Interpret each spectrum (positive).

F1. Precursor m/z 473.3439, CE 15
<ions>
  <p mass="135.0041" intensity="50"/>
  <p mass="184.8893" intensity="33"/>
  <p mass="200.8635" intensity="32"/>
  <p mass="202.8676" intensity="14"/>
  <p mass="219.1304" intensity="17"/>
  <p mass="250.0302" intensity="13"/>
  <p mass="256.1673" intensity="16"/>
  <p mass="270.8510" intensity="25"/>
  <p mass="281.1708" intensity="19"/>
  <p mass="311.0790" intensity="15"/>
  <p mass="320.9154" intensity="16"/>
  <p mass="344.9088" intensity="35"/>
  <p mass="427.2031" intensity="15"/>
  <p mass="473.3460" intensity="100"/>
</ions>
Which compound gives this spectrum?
Not annotated. Observed at 562 s.

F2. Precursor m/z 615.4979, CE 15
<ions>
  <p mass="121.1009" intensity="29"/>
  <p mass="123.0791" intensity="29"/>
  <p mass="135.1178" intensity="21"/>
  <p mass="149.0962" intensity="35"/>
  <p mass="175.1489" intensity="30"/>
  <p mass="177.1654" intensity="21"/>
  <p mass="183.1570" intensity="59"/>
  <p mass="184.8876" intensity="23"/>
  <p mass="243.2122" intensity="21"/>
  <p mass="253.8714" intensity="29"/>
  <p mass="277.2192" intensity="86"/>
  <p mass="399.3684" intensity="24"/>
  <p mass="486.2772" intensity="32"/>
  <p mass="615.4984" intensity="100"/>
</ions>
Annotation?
Low-mass fragments fit 135.1178 C10H15+. Observed at 645 s.

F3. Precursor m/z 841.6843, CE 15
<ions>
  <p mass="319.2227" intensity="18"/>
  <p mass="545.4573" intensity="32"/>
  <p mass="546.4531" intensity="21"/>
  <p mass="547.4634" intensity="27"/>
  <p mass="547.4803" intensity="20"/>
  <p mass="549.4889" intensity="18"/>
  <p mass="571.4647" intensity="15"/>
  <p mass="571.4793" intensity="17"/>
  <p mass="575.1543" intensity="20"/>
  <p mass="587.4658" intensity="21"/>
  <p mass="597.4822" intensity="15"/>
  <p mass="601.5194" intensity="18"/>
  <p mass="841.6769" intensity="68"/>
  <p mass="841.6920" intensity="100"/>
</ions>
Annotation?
Unassigned. The spectrum may be mixed. Observed at 760 s.

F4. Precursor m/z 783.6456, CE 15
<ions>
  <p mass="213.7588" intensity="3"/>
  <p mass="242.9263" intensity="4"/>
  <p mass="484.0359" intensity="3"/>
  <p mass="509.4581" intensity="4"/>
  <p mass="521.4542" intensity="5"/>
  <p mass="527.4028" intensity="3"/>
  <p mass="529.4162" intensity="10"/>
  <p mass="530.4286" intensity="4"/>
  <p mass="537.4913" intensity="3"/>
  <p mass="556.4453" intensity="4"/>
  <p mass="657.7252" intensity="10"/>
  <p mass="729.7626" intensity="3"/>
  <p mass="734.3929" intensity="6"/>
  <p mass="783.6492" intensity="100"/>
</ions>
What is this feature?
Tentative composition C48H88NaO6+. Another ion of the same compound would help confirm this. Observed at 656 s.

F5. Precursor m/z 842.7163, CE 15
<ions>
  <p mass="109.1022" intensity="41" assignment="C8H13+"/>
  <p mass="191.1779" intensity="40" assignment="C14H23+"/>
  <p mass="493.5871" intensity="45"/>
  <p mass="545.4522" intensity="46" assignment="C35H61O4+"/>
  <p mass="545.4629" intensity="63"/>
  <p mass="547.4621" intensity="55"/>
  <p mass="571.4753" intensity="38" assignment="C37H63O4+"/>
  <p mass="587.4595" intensity="63"/>
  <p mass="588.4757" intensity="39"/>
  <p mass="589.4843" intensity="100" assignment="C37H65O5+"/>
  <p mass="597.4919" intensity="56" assignment="C39H65O4+"/>
  <p mass="598.4852" intensity="53" assignment="C38H64NO4+"/>
  <p mass="601.5149" intensity="58" assignment="C39H69O4+"/>
  <p mass="773.6162" intensity="58"/>
</ions>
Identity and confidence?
Tentative composition C53H96NO6+. The spectrum may be mixed. Observed at 646 s.

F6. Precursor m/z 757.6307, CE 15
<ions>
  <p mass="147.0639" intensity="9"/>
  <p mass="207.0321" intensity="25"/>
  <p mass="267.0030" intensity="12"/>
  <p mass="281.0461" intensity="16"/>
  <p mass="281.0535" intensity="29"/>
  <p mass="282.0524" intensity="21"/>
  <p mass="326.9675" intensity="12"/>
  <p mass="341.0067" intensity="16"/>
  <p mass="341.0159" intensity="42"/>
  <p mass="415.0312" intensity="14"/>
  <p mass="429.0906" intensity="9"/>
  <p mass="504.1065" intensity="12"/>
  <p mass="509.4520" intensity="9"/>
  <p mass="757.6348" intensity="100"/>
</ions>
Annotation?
Tentative composition C46H86NaO6+. Another ion of the same compound would help confirm this. The spectrum may be mixed. Observed at 720 s.

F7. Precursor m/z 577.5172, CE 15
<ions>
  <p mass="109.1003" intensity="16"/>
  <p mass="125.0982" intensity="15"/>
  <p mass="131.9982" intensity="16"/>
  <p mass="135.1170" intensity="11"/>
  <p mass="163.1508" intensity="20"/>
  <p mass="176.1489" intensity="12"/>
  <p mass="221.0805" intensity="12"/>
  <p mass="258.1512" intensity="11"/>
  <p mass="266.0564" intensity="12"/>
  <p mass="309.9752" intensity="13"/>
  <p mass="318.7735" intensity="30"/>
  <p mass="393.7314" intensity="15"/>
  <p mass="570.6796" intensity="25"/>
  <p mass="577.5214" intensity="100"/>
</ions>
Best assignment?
Low-mass fragments fit 135.1170 C10H15+. The spectrum may be mixed. Observed at 772 s.

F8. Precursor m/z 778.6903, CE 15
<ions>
  <p mass="382.3699" intensity="33" assignment="C24H48NO2+"/>
  <p mass="451.3792" intensity="29" assignment="C28H51O4+"/>
  <p mass="493.4247" intensity="35" assignment="C31H57O4+"/>
  <p mass="507.4287" intensity="38"/>
  <p mass="507.4427" intensity="100" assignment="C32H59O4+"/>
  <p mass="508.4381" intensity="33" assignment="C31H58NO4+"/>
  <p mass="508.4497" intensity="41"/>
  <p mass="519.4337" intensity="42"/>
  <p mass="521.4482" intensity="34"/>
  <p mass="521.4598" intensity="72" assignment="C33H61O4+"/>
  <p mass="533.4492" intensity="34"/>
  <p mass="535.4750" intensity="28" assignment="C34H63O4+"/>
  <p mass="547.4738" intensity="49" assignment="C35H63O4+"/>
  <p mass="778.6888" intensity="41" assignment="C48H92NO6+ precursor"/>
</ions>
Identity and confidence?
Tentative composition C48H92NO6+. Likely class: Glycerolipids. Observed at 657 s.

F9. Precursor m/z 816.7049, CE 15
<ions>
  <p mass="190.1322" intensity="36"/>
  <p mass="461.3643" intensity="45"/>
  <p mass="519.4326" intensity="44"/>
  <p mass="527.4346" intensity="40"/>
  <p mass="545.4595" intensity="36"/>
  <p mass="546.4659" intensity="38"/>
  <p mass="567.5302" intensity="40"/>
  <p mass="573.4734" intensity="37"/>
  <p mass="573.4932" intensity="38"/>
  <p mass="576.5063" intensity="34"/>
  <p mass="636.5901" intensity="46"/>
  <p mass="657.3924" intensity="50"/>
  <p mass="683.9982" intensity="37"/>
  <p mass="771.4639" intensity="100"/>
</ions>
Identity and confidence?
Tentative composition C51H94NO6+. The spectrum may be mixed. Observed at 761 s.

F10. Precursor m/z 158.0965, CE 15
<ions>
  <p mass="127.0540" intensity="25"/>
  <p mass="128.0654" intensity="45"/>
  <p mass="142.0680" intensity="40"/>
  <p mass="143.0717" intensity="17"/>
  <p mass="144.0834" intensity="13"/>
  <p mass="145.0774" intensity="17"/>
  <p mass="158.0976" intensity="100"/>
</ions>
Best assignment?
Tentative composition C11H12N+. May be an in-source fragment. Observed at 652 s.

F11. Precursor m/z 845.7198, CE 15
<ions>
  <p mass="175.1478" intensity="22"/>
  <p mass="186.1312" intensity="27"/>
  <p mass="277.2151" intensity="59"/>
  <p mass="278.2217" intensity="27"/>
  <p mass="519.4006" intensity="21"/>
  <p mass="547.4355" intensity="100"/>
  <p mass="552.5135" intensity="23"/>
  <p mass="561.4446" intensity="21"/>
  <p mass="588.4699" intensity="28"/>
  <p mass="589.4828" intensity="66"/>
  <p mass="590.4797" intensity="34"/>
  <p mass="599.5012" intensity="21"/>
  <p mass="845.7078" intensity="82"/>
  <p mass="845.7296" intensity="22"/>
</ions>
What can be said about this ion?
No confident match or formula. Observed at 722 s.

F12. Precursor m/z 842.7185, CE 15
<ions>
  <p mass="277.2153" intensity="42" assignment="C18H29O2+"/>
  <p mass="546.4538" intensity="27" assignment="C34H60NO4+"/>
  <p mass="546.4670" intensity="55"/>
  <p mass="547.4767" intensity="100" assignment="C35H63O4+"/>
  <p mass="549.4841" intensity="26"/>
  <p mass="571.4722" intensity="38" assignment="C37H63O4+"/>
  <p mass="573.4877" intensity="25" assignment="C37H65O4+"/>
  <p mass="577.5234" intensity="37"/>
  <p mass="585.4473" intensity="31" assignment="C37H61O5+"/>
  <p mass="589.4852" intensity="42" assignment="C37H65O5+"/>
  <p mass="597.4908" intensity="35" assignment="C39H65O4+"/>
  <p mass="599.5088" intensity="41" assignment="C39H67O4+"/>
  <p mass="783.6500" intensity="25" assignment="C50H87O6+ loss of C3H9N"/>
  <p mass="842.7114" intensity="40"/>
</ions>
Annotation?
Tentative composition C53H96NO6+. Likely class: Glycerolipids. The spectrum may be mixed. Observed at 702 s.

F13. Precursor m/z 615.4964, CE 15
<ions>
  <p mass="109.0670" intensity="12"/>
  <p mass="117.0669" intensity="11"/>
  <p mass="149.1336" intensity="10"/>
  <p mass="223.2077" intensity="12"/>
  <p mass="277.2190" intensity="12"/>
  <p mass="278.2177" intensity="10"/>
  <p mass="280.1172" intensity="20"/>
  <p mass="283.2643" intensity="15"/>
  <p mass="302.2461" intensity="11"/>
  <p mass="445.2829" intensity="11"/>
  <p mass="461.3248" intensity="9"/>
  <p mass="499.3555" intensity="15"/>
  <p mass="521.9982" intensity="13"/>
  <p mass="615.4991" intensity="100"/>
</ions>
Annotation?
Low-mass fragments fit 149.1336 C11H17+. Observed at 724 s.

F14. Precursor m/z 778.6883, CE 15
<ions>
  <p mass="136.9571" intensity="21"/>
  <p mass="285.2423" intensity="17" assignment="C17H33O3+"/>
  <p mass="299.2594" intensity="13" assignment="C18H35O3+"/>
  <p mass="313.2771" intensity="13"/>
  <p mass="479.4052" intensity="14"/>
  <p mass="507.4389" intensity="100" assignment="C32H59O4+"/>
  <p mass="508.4396" intensity="30"/>
  <p mass="519.4296" intensity="25"/>
  <p mass="521.4576" intensity="32" assignment="C33H61O4+"/>
  <p mass="522.4603" intensity="28"/>
  <p mass="533.4509" intensity="19"/>
  <p mass="533.4630" intensity="14"/>
  <p mass="535.4658" intensity="35"/>
  <p mass="778.6898" intensity="23" assignment="C48H92NO6+ precursor"/>
</ions>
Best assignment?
Tentative composition C48H92NO6+. Likely class: Glycerolipids. Observed at 780 s.

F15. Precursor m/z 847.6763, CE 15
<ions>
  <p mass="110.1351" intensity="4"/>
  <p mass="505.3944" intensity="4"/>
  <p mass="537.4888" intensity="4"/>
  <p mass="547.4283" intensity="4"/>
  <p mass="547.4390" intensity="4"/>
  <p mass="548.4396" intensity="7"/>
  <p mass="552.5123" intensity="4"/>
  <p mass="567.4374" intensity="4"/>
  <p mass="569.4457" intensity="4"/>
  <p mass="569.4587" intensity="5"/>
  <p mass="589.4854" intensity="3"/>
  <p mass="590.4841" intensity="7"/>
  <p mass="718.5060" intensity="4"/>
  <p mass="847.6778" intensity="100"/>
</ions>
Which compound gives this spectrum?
Tentative composition C53H92NaO6+. Another ion of the same compound would help confirm this. Observed at 783 s.

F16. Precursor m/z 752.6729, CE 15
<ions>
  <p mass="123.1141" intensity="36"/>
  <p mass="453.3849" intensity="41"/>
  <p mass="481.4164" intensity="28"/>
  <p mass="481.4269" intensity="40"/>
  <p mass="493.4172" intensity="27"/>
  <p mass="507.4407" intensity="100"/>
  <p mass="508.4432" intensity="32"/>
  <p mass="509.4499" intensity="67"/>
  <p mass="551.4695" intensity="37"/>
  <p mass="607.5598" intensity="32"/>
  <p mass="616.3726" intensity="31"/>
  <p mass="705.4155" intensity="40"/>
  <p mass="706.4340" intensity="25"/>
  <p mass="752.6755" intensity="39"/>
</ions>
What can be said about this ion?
Tentative composition C46H90NO6+. Observed at 764 s.

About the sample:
Acquired on: Waters SYNAPT G2-S
